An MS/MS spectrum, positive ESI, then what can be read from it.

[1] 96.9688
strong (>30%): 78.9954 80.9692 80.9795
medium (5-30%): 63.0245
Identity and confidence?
Likely inorganic or metal-containing ion. Observed at 0.2 min.

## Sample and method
Organism or sample type: Camellia sinensis
Run details: material: green tea
Study: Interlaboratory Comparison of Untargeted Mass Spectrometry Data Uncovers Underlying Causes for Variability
Keywords: natural products, green tea, comparison
